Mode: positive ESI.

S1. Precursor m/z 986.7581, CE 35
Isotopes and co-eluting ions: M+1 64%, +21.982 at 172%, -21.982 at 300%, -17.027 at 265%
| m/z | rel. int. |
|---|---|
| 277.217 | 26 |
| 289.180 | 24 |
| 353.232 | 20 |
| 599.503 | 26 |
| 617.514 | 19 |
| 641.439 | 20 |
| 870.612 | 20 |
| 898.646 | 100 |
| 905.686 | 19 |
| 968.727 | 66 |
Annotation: Unassigned. Retention time: 371 s.

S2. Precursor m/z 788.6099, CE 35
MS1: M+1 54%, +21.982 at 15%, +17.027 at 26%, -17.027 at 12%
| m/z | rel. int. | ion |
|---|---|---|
| 89.060 | 100 | C4H9O2+ |
| 125.096 | 36 | C8H13O+ |
| 133.086 | 75 |  |
| 170.117 | 34 | C9H16NO2+ |
| 177.112 | 51 | C8H17O4+ |
| 313.274 | 31 | C19H37O3+ |
| 493.389 | 34 |  |
| 533.342 | 28 |  |
| 673.464 | 41 |  |
| 772.589 | 36 |  |
Annotation: Tentative composition C40H86NO13+. Retention time: 372 s.

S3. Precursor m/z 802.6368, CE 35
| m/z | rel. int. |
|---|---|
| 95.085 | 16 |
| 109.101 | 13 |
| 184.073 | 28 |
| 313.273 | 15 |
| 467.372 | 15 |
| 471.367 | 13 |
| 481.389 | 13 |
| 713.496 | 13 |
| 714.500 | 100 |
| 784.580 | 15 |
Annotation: Fragments with one fitting formula: 109.101 C8H13+, 95.085 C7H11+. Retention time: 372 s.

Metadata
Sample origin: Homo sapiens
Acquired on: Obitrap ID-X Tribrid
Study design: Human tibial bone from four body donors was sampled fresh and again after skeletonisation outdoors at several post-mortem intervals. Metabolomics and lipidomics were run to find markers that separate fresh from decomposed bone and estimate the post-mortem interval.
Run details: time: 872 days post-mortem; method: reversed-phase C18, positive ESI, lipidomics; decomposition stage: Skeletonised; clinical group: deceased body donor; material: tibial bone
Project: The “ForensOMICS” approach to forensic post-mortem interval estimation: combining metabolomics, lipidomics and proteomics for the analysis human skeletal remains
